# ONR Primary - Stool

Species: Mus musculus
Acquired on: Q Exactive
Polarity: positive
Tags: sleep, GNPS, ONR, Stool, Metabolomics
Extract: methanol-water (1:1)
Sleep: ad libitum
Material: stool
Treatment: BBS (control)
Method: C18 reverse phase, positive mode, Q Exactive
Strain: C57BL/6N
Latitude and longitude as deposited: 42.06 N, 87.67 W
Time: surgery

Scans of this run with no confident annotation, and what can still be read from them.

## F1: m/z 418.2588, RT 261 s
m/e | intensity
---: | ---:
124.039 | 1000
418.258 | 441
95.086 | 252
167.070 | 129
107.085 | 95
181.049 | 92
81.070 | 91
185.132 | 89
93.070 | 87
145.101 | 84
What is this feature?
Ranked ion formulas (unconfirmed): C24H36NO5+ (81% of fragment height). If C24H36NO5+: assigned ions: 185.132 C14H17+, 181.049 C9H9O4+, 167.070 C9H11O3+, 145.101 C11H13+, 107.085 C8H11+, 95.086 C7H11+, 93.070 C7H9+, 81.070 C6H9+.

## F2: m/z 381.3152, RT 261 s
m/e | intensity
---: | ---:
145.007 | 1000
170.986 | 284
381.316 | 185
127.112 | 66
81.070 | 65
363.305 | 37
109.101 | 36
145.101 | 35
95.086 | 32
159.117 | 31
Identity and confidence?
Ion formula C27H41O+; adduct and structure open. Much of the strong signal is not assigned to this ion.

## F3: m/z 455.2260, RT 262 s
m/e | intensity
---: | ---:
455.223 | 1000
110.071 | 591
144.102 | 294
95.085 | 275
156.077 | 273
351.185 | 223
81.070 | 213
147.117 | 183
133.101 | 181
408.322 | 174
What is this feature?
By mass alone: 156.077 C6H10N3O2+, 147.117 C11H15+, 144.102 C7H14NO2+, 133.101 C10H13+, 110.071 C5H8N3+, 95.085 C7H11+, 81.070 C6H9+. Often a marker: 110.071 (histidine immonium); isomers are possible.

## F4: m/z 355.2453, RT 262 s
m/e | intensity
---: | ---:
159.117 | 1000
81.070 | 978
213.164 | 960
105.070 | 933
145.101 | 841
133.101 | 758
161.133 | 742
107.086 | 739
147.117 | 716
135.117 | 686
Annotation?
Ranked ion formulas (unconfirmed): C24H35S+ (95% of fragment height). By mass alone: 161.133 C12H17+, 159.117 C12H15+, 147.117 C11H15+, 145.101 C11H13+, 135.117 C10H15+, 133.101 C10H13+, 107.086 C8H11+, 105.070 C8H9+, 81.070 C6H9+.

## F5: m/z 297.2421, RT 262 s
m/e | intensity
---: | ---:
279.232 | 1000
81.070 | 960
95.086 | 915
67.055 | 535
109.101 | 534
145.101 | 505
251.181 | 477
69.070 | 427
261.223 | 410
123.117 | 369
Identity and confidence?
A weak lead: FA 18:1;O2, C18H34O4, [M+H-H2O]+.
Assigned peaks: 279.232 C18H31O2+ loss of H2O; 145.101 C11H13+ loss of C7H20O3; 123.117 C9H15+ loss of C9H18O3; 109.101 C8H13+ loss of C10H20O3; 95.086 C7H11+; 81.070 C6H9+; 69.070 C5H9+; 67.055 C5H7+

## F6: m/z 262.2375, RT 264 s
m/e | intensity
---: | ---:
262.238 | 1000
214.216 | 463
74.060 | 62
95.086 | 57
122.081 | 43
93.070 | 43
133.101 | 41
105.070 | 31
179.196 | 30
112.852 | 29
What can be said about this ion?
Ion formula probably C14H32NO3+.
Assigned peaks: 262.238 C14H32NO3+ precursor; 214.216 C13H28NO+ loss of CH4O2; 133.101 C10H13+ loss of C4H19NO3; 122.081 C4H12NO3+ loss of C10H20; 105.070 C8H9+ loss of C6H23NO3; 95.086 C7H11+ loss of C7H21NO3; 93.070 C7H9+ loss of C7H23NO3; 74.060 C3H8NO+ loss of C11H24O2
Chance of each structure for C14H32NO3 [M]+: CCCCCCCCCC[N+](O)(CCO)CCO (in silico): 0.12; not listed: 0.88

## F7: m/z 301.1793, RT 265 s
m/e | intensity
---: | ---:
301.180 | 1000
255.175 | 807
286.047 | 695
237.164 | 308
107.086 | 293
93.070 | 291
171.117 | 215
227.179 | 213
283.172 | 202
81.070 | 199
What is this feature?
Neutral losses: CH2O2 to 255.175, CH2O2 + H2O to 237.164, C2H2O3 to 227.179. By mass alone: 171.117 C13H15+, 107.086 C8H11+, 93.070 C7H9+, 81.070 C6H9+.

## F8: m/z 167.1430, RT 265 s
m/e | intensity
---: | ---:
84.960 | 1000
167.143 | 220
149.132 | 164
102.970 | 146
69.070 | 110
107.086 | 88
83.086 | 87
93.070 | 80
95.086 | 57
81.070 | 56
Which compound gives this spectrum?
Ion formula C11H19O+; adduct and structure open. Much of the strong signal is not assigned to this ion.

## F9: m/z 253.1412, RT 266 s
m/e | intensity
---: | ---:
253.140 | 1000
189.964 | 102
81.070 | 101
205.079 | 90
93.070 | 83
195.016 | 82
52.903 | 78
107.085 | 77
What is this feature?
Ion formula probably C12H22NaO4+. This scan alone may not settle the call.

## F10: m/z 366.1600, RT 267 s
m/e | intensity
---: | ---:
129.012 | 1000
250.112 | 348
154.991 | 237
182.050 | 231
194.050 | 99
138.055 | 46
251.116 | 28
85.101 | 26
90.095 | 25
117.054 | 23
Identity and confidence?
Ion C16H24N5O3S+, likely [M+H]+ of C16H23N5O3S; structure open.
Assigned peaks: 250.112 C11H16N5S+ loss of C5H8O3; 194.050 C7H8N5S+ loss of C9H16O3; 182.050 C6H8N5S+ loss of C10H16O3; 154.991 C5H3N2O2S+; 138.055 C7H8NO2+; 129.012 C4H5N2OS+
Chance of each structure for C16H23N5O3S [M+H]+: CSc1nc(NCC=C(C)C)c2ncn(C3CC(O)C(CO)O3)c2n1 (in silico): 0.18; not listed: 0.82

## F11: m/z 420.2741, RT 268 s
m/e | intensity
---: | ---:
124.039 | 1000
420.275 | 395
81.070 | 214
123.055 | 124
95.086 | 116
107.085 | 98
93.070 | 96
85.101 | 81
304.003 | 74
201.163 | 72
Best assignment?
Ranked ion formulas (unconfirmed): C24H38NO5+ (67% of fragment height). If C24H38NO5+: peaks explained: 201.163 C15H21+, 107.085 C8H11+, 95.086 C7H11+, 93.070 C7H9+, 85.101 C6H13+, 81.070 C6H9+.

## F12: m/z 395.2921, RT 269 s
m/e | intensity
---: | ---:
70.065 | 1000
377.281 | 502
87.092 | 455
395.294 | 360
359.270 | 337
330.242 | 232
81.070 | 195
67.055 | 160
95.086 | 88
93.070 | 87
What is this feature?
Ion C22H39N2O4+, likely [M+H]+ of C22H38N2O4; structure open.
Assigned peaks: 395.294 C22H39N2O4+ precursor; 377.281 C22H37N2O3+ loss of H2O; 359.270 C22H35N2O2+ loss of 2 H2O; 330.242 C21H32NO2+ loss of CH7NO2; 95.086 C7H11+; 93.070 C7H9+; 87.092 C4H11N2+; 81.070 C6H9+; 70.065 C4H8N+; 67.055 C5H7+

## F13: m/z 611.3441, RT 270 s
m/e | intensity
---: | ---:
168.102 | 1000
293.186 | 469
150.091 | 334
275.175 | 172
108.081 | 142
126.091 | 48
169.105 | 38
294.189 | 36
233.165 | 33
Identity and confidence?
Ion formula probably C33H47N4O7+. Likely class: Tetrapyrroles and derivatives. This scan alone may not settle the call.
Assigned peaks: 293.186 C16H25N2O3+; 275.175 C16H23N2O2+; 168.102 C9H14NO2+; 150.091 C9H12NO+; 126.091 C7H12NO+; 108.081 C7H10N+

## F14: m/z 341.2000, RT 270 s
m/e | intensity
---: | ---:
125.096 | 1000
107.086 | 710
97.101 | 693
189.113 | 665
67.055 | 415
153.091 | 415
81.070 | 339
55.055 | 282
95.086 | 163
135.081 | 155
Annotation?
By mass alone: 135.081 C9H11O+, 125.096 C8H13O+, 107.086 C8H11+, 97.101 C7H13+, 95.086 C7H11+, 81.070 C6H9+, 67.055 C5H7+, 55.055 C4H7+.

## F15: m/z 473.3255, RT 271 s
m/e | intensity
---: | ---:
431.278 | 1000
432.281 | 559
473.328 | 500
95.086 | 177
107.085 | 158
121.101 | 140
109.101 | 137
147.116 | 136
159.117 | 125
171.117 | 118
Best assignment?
Neutral losses: C3H6 to 431.278. By mass alone: 171.117 C13H15+, 159.117 C12H15+, 147.116 C11H15+, 121.101 C9H13+, 109.101 C8H13+, 107.085 C8H11+, 95.086 C7H11+.

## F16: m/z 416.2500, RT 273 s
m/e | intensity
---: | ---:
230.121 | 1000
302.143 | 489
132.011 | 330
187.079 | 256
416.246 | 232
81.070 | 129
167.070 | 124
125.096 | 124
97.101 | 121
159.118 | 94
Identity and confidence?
By mass alone: 125.096 C8H13O+, 97.101 C7H13+, 81.070 C6H9+.

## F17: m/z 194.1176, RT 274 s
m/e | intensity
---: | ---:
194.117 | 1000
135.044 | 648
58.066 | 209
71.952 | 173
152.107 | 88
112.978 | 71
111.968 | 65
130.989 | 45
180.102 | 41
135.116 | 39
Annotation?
Ion C11H16NO2+, likely [M]+ of C11H16NO2; structure open.
Assigned peaks: 194.117 C11H16NO2+ precursor; 180.102 C10H14NO2+ loss of CH2; 152.107 C9H14NO+ loss of C2H2O; 135.116 C10H15+ loss of CHNO2; 135.044 C8H7O2+ loss of C3H9N; 58.066 C3H8N+ loss of C8H8O2
Chance of each structure for C11H16NO2 [M]+: (4-carboxyphenyl)methyl-trimethylazanium, C[N+](C)(C)Cc1ccc(C(=O)O)cc1: 0.48; (3-carboxyphenyl)methyl-trimethylazanium, C[N+](C)(C)Cc1cccc(C(=O)O)c1: 0.03; not listed: 0.49

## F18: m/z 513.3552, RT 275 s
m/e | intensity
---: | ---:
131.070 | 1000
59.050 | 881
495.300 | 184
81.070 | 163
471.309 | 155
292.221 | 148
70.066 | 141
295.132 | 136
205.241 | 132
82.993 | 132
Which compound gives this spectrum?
Neutral losses: C3H6 to 471.309. By mass alone: 131.070 C6H11O3+, 81.070 C6H9+, 70.066 C4H8N+, 59.050 C3H7O+.

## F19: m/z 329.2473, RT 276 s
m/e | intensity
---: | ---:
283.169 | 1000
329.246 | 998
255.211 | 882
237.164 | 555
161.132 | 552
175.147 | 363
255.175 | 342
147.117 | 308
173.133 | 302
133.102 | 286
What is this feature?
Ion formula C22H33O2+; adduct and structure open. This scan alone may not settle the call.
Assigned peaks: 329.246 C22H33O2+ precursor; 255.211 C19H27+ loss of C3H6O2; 255.175 C18H23O+ loss of C4H10O; 175.147 C13H19+ loss of C9H14O2; 173.133 C13H17+ loss of C9H16O2; 161.132 C12H17+ loss of C10H16O2; 147.117 C11H15+ loss of C11H18O2; 133.102 C10H13+ loss of C12H20O2

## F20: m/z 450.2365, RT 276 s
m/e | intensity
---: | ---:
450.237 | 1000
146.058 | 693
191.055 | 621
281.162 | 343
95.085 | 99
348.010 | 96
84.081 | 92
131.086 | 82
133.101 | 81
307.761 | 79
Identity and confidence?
By mass alone: 133.101 C10H13+, 131.086 C10H11+, 95.085 C7H11+, 84.081 C5H10N+.

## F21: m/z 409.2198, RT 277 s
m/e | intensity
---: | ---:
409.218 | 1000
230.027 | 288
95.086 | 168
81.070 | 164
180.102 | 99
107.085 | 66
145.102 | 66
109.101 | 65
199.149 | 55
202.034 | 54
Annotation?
Ion formula probably C20H34NaO7+.
Assigned peaks: 409.218 C20H34NaO7+ precursor; 199.149 C15H19+; 145.102 C11H13+; 109.101 C8H13+; 107.085 C8H11+; 95.086 C7H11+; 81.070 C6H9+

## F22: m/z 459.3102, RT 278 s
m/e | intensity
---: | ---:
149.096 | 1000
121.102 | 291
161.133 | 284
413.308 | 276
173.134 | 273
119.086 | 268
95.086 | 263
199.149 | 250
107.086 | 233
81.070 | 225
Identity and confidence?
Ion C28H43O5+, likely [M+H]+ of C28H42O5; structure open.
Assigned peaks: 199.149 C15H19+; 161.133 C12H17+; 149.096 C10H13O+; 121.102 C9H13+; 119.086 C9H11+; 107.086 C8H11+; 95.086 C7H11+; 81.070 C6H9+

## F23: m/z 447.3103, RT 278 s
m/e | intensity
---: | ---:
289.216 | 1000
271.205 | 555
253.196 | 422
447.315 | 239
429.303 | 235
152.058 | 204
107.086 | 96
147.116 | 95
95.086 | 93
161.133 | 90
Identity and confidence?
Ion C27H43O5+, likely [M+H]+ of C27H42O5; structure open.
Assigned peaks: 447.315 C27H43O5+ precursor; 289.216 C19H29O2+ loss of C8H14O3; 271.205 C19H27O+ loss of C8H16O4; 253.196 C19H25+ loss of C8H18O5; 161.133 C12H17+; 147.116 C11H15+; 107.086 C8H11+; 95.086 C7H11+

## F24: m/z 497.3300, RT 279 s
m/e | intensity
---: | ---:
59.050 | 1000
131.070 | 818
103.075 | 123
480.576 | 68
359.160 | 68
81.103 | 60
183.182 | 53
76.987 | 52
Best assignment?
Ion C24H49O10+, likely [M+H]+ of C24H48O10; structure open.
Assigned peaks: 131.070 C6H11O3+; 103.075 C5H11O2+; 76.987 CHO4+; 59.050 C3H7O+
Chance of each structure for C24H48O10 [M+H]+: CC(O)COC(C)COC(C)COC(C)COC(C)COC(C)COC(C)COC(C)C(=O)O (in silico): 0.18; CC(O)COC(C)COC(C)COC(C)C(=O)OC(C)COC(C)COC(C)COC(C)CO: 0.05; CC(O)COC(C)COC(C)COC(C)COC(C)COC(C)COC(C)COCCC(=O)O: 0.04; not listed: 0.73

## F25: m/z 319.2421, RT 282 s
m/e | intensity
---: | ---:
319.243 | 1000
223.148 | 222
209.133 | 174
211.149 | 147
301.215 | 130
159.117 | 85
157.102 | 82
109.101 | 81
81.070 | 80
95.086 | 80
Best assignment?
Ion formula probably C24H31+. This scan alone may not settle the call.
Assigned peaks: 319.243 C24H31+ precursor; 223.148 C17H19+ loss of C7H12; 211.149 C16H19+ loss of C8H12; 209.133 C16H17+ loss of C8H14; 159.117 C12H15+ loss of C12H16; 157.102 C12H13+ loss of C12H18; 109.101 C8H13+; 95.086 C7H11+; 81.070 C6H9+

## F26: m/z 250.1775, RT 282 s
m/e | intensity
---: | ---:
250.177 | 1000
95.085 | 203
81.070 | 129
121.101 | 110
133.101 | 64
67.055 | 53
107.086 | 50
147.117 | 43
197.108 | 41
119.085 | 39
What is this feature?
Ion C13H25NNaO2+, likely [M+Na]+ of C13H25NO2; structure open. Another ion of the same compound would help confirm this.
Assigned peaks: 250.177 C13H25NNaO2+ precursor; 147.117 C11H15+ loss of C2H10NNaO2; 133.101 C10H13+ loss of C3H12NNaO2; 121.101 C9H13+ loss of C4H12NNaO2; 119.085 C9H11+ loss of C4H14NNaO2; 107.086 C8H11+ loss of C5H14NNaO2; 95.085 C7H11+ loss of C6H14NNaO2; 81.070 C6H9+ loss of C7H16NNaO2; 67.055 C5H7+ loss of C8H18NNaO2

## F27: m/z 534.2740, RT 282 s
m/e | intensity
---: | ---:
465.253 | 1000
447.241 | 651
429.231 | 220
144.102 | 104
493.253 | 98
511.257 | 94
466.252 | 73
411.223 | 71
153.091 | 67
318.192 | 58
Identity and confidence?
By mass alone: 144.102 C7H14NO2+.

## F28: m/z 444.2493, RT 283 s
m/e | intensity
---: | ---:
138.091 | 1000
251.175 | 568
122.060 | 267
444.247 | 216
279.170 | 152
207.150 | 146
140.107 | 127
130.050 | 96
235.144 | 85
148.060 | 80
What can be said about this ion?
Ranked ion formulas (unconfirmed): C24H34N3O5+ (93% of fragment height). If right, neutral C24H33N3O5, [M+H]+. If C24H34N3O5+: fragment formulas: 279.170 C15H23N2O3+, 251.175 C14H23N2O2+, 235.144 C13H19N2O2+, 207.150 C12H19N2O+, 148.060 C5H10NO4+, 140.107 C8H14NO+, 138.091 C8H12NO+, 130.050 C5H8NO3+, 122.060 C7H8NO+.

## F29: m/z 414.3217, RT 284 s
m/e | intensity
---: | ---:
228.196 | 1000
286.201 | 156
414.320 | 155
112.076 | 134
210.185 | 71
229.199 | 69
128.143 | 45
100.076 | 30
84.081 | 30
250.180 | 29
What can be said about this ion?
Ion formula probably C23H44NO5+. This scan alone may not settle the call.
Assigned peaks: 414.320 C23H44NO5+ precursor; 286.201 C15H28NO4+ loss of C8H16O; 228.196 C13H26NO2+ loss of C10H18O3; 210.185 C13H24NO+; 128.143 C8H18N+; 112.076 C6H10NO+

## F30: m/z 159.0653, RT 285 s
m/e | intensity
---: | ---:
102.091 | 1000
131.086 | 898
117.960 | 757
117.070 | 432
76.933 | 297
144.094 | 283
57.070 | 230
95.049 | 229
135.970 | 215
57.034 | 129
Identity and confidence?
Likely inorganic or metal-containing ion. This scan alone may not settle the call.

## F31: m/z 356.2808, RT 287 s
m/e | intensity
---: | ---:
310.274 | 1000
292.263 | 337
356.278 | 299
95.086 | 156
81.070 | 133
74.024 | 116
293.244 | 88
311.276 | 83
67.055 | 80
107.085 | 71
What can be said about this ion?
Ion formula probably C20H38NO4+. This scan alone may not settle the call.
Assigned peaks: 356.278 C20H38NO4+ precursor; 310.274 C19H36NO2+ loss of CH2O2; 292.263 C19H34NO+ loss of CH2O2 + H2O; 107.085 C8H11+; 95.086 C7H11+; 81.070 C6H9+; 74.024 C2H4NO2+; 67.055 C5H7+

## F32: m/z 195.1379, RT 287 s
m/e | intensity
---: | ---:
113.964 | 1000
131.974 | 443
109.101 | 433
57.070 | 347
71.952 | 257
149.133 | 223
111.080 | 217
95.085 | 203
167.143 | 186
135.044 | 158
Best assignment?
Ion C12H19O2+, likely [M+H]+ of C12H18O2; structure open.

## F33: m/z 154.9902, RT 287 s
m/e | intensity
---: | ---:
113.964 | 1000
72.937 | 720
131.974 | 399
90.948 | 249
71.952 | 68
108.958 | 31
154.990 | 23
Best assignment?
Likely inorganic or metal-containing ion.

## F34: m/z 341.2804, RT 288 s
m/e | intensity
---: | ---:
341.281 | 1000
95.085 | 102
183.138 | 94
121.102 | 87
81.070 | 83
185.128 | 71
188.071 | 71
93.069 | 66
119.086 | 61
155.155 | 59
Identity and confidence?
Ion formula probably C19H37N2O3+. This scan alone may not settle the call.
Assigned peaks: 341.281 C19H37N2O3+ precursor; 185.128 C9H17N2O2+ loss of C10H20O; 183.138 C11H19O2+ loss of C8H18N2O; 155.155 C9H19N2+ loss of C10H18O3; 121.102 C9H13+; 119.086 C9H11+; 95.085 C7H11+; 93.069 C7H9+; 81.070 C6H9+
